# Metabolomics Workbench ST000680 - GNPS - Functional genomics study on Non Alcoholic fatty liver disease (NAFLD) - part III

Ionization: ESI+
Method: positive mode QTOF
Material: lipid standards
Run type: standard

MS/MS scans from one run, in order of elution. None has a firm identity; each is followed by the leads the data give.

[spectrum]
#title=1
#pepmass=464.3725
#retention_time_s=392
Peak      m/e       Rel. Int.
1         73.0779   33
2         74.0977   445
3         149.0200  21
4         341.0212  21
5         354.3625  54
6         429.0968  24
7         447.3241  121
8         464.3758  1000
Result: Tentative composition C28H50NO4+. Likely class: Steroids and steroid derivatives. This scan alone may not settle the call. Estimated probability 0.74.
Annotated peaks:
  464.3758 C28H50NO4+ precursor
  74.0977 C4H12N+

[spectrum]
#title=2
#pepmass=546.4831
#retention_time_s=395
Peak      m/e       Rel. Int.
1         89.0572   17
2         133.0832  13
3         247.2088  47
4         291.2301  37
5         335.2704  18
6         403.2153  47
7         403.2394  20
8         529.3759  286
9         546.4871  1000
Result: The ion is C33H65NNaO3+. Another ion of the same compound would help confirm this.

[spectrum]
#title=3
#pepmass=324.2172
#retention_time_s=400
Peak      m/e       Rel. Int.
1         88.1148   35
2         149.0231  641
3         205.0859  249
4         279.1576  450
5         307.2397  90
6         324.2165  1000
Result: Precursor loses C2H7N to 279.1576. Formula candidates: C18H30NO4+ 0.49. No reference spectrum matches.

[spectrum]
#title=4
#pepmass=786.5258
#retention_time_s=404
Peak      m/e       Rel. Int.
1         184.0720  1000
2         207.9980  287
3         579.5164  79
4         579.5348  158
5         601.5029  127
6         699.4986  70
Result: Tentative composition C40H78NNaO10P+. Likely class: Glycerophospholipids. Estimated probability 0.73.

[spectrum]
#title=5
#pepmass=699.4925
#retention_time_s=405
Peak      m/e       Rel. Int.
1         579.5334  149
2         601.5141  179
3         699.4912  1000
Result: Probably PA 34:0, C37H73O8P, as [M+Na]+. Estimated probability 0.72.
Annotated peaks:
  699.4912 C37H73NaO8P+ precursor
  601.5141 C37H70NaO4+
  579.5334 C35H72NaO4+

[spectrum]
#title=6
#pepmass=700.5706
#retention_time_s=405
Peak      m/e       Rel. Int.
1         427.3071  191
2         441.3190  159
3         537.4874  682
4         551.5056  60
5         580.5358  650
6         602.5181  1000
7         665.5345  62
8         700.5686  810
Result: Formula candidates: C40H78NO8+ 0.57; C40H79NO6P+ 0.09. If right, neutral C40H77NO8, [M+H]+. If C40H78NO8+: main product ions: 665.5345 C40H73O7+, 602.5181 C38H68NO4+, 551.5056 C35H67O4+, 537.4874 C34H65O4+, 441.3190 C25H45O6+, 427.3071 C24H43O6+. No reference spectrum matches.

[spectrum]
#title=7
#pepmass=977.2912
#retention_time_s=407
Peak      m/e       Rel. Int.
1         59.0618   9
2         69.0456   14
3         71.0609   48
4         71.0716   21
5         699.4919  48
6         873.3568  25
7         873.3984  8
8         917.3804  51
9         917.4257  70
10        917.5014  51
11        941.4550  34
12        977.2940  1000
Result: Low-mass fragments fit 71.0609 C3H7N2+, 69.0456 C3H5N2+, 59.0618 C2H7N2+. No confident formula. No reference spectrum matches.

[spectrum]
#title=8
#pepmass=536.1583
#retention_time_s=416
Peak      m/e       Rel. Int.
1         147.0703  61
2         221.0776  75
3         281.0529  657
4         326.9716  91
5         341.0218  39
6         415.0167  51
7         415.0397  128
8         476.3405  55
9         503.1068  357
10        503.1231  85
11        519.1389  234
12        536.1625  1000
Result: Likely siloxane background ion. Estimated probability 0.95.

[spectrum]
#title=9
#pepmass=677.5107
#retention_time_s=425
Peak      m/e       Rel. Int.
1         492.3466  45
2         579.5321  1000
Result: Tentative composition C37H74O8P+. Estimated probability 0.76.
Annotated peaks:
  579.5321 C37H71O4+

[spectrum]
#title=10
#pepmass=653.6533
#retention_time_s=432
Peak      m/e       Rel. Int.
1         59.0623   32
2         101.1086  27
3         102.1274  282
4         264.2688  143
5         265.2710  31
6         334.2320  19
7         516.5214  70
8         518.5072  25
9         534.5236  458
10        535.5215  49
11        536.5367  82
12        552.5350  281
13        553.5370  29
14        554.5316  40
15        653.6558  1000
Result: Low-mass fragments fit 102.1274 C6H16N+, 101.1086 C5H13N2+. Formula candidates: C41H85N2O3+ 0.20. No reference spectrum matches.

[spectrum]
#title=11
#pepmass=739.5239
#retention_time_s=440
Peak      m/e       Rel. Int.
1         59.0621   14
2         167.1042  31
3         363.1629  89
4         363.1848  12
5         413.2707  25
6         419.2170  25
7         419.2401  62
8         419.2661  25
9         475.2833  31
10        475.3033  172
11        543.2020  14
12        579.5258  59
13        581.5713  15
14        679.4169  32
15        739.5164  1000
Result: Tentative composition C40H77NaO8P+. Another ion of the same compound would help confirm this.

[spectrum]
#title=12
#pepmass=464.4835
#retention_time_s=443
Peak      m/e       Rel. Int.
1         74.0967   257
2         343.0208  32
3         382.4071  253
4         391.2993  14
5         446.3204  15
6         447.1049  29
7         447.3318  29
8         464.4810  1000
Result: Formula candidates: C31H62NO+ 0.76. If right, neutral C31H61NO, [M+H]+. If C31H62NO+: fragment formulas: 382.4071 C25H52NO+, 74.0967 C4H12N+. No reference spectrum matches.

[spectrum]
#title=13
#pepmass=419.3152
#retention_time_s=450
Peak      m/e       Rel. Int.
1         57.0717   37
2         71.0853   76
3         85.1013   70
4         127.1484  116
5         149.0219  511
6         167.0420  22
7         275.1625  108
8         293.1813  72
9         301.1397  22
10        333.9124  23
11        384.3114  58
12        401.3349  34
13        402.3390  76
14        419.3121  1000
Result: Likely Diisononyl phthalate, CC(C)CCCCCCOC(=O)c1ccccc1C(=O)OCCCCCCC(C)C or a close isomer (C26H42O4, [M+H]+). Likely class: Benzene and substituted derivatives. Estimated probability 0.74.
Candidates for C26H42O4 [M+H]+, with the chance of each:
  Diisononyl phthalate, CC(C)CCCCCCOC(=O)c1ccccc1C(=O)OCCCCCCC(C)C, p=0.74
  Bis(3,5,5-trimethylhexyl) phthalate, CC(CCOC(=O)c1ccccc1C(=O)OCCC(C)CC(C)(C)C)CC(C)(C)C, p=0.08
  not listed, p=0.18
Annotated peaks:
  419.3121 C26H43O4+ precursor
  275.1625 C17H23O3+
  149.0219 C8H5O3+
  127.1484 C9H19+
  85.1013 C6H13+
  71.0853 C5H11+

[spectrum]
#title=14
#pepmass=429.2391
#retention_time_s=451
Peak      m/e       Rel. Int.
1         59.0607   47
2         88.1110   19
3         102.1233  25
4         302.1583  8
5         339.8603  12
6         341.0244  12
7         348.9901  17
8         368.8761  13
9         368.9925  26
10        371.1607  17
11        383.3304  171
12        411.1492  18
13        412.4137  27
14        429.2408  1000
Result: Low-mass fragments fit 88.1110 C5H14N+, 59.0607 C2H7N2+. No confident formula. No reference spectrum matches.

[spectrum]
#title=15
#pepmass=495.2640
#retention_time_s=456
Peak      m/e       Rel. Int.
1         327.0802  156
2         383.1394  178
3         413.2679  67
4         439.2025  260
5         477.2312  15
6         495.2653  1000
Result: Precursor loses C4H8 to 439.2025. No confident formula. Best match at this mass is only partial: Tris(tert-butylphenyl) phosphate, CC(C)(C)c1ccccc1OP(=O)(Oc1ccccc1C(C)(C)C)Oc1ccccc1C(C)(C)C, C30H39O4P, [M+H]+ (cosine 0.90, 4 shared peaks).
